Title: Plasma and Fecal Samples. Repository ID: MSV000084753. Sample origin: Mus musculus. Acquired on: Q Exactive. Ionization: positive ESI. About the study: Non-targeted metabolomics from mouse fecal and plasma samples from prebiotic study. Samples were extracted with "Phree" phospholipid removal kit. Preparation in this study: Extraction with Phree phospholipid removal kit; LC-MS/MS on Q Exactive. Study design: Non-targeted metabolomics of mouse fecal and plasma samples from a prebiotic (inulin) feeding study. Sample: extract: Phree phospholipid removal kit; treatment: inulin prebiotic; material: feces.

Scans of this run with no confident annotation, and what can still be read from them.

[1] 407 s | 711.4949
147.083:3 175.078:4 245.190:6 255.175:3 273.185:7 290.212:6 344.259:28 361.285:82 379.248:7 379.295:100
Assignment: Ranked ion formulas (unconfirmed): C42H67N2O7+ (80% of fragment height).

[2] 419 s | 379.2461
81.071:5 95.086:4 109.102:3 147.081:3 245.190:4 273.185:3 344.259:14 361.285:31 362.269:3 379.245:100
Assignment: Best ion formula, uncertain: C20H36NaO5+. Another ion of the same compound would help confirm this.

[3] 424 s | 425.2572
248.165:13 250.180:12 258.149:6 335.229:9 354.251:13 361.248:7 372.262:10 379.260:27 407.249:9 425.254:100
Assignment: Ranked ion formulas (unconfirmed): C22H38N2O4P+ (75% of fragment height).

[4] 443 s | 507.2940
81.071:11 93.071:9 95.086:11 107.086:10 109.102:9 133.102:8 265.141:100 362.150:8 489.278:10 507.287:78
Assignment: Fragments with one fitting formula: 133.102 C10H13+, 109.102 C8H13+, 107.086 C8H11+, 95.086 C7H11+, 93.071 C7H9+, 81.071 C6H9+.

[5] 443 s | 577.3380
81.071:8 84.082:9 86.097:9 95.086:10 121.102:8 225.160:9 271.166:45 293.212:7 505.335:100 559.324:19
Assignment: Fragments with one fitting formula: 121.102 C9H13+, 95.086 C7H11+, 86.097 C5H12N+, 84.082 C5H10N+, 81.071 C6H9+.

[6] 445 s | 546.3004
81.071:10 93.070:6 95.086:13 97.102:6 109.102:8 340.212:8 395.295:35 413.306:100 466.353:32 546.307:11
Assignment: Fragments with one fitting formula: 109.102 C8H13+, 97.102 C7H13+, 95.086 C7H11+, 93.070 C7H9+, 81.071 C6H9+.

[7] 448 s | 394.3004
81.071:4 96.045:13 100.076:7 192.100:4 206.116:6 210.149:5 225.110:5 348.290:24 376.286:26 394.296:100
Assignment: Fragments with one fitting formula: 100.076 C5H10NO+, 96.045 C5H6NO+, 81.071 C6H9+.

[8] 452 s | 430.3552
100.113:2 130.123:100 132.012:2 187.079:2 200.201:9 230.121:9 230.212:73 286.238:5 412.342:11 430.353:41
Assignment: Best ion formula, uncertain: C24H48NO5+. This scan alone may not settle the call. Confidence 0.62.
Peak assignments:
  430.353 = C24H48NO5+ precursor
  412.342 = C24H46NO4+ (H2O lost)
  286.238 = C16H32NO3+
  230.212 = C13H28NO2+
  200.201 = C12H26NO+
  130.123 = C7H16NO+

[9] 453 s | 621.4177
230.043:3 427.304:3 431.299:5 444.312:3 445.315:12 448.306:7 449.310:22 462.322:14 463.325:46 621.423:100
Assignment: [M+Na]+ of C30H62O11; probably PPG (10), CC(O)COC(C)COC(C)COC(C)COC(C)COC(C)COC(C)COC(C)COC(C)COC(C)CO or a near isomer. Class: Organooxygen compounds. Another ion of the same compound would help confirm this. Confidence 0.84.
Peak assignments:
  621.423 = C30H62NaO11+ precursor
  463.325 = C24H47O8+
  445.315 = C22H46NaO7+
  431.299 = C21H44NaO7+
  427.304 = C22H44NaO6+

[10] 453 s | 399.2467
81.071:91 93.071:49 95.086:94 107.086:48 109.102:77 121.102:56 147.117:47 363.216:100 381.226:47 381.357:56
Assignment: Fragments with one fitting formula: 147.117 C11H15+, 121.102 C9H13+, 109.102 C8H13+, 107.086 C8H11+, 95.086 C7H11+, 93.071 C7H9+, 81.071 C6H9+.

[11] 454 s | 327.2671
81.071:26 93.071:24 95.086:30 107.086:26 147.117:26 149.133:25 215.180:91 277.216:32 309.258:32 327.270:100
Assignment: Best ion formula, uncertain: C23H35O+. This scan alone may not settle the call. Confidence 0.89.
Peak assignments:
  327.270 = C23H35O+ precursor
  309.258 = C23H33+ (H2O lost)
  215.180 = C16H23+
  149.133 = C11H17+
  147.117 = C11H15+
  107.086 = C8H11+
  95.086 = C7H11+
  93.071 = C7H9+
  81.071 = C6H9+
Ranked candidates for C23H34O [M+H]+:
  C=C1C=CCC23CCC4C(CCC5CC(O)CCC54C)C2CCC13: 0.06
  C#CC(C)C1CCC2C3CC=C4CC(O)CCC4(C)C3CCC12C: 0.05
  CC1CC(O)CC2CCC3=C4CCC5CCCCC5C4=CCC3C12: 0.03
  something else: 0.86

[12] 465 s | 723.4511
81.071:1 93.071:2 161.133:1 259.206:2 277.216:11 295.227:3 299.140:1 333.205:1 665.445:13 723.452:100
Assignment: Fragments with one fitting formula: 161.133 C12H17+, 93.071 C7H9+, 81.071 C6H9+.

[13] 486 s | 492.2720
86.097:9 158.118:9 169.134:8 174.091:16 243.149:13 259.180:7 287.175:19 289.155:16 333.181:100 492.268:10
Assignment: Best ion formula, uncertain: C25H38N3O7+. Confidence 0.52.
Peak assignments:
  492.268 = C25H38N3O7+ precursor
  333.181 = C18H25N2O4+
  289.155 = C16H21N2O3+
  287.175 = C17H23N2O2+
  259.180 = C16H23N2O+
  243.149 = C15H19N2O+
  174.091 = C11H12NO+
  169.134 = C9H17N2O+
  158.118 = C8H16NO2+
  86.097 = C5H12N+

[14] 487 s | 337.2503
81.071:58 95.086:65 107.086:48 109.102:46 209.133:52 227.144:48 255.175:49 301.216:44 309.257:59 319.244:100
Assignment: Fragments with one fitting formula: 109.102 C8H13+, 107.086 C8H11+, 95.086 C7H11+, 81.071 C6H9+.

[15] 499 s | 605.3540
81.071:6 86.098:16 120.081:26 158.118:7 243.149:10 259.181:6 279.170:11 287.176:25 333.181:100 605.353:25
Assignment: Best ion formula, uncertain: C31H49N4O8+. Confidence 0.59.
Peak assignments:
  605.353 = C31H49N4O8+ precursor
  333.181 = C18H25N2O4+
  287.176 = C17H23N2O2+
  279.170 = C15H23N2O3+
  259.181 = C16H23N2O+
  243.149 = C15H19N2O+
  158.118 = C8H16NO2+
  120.081 = C8H10N+
  81.071 = C6H9+
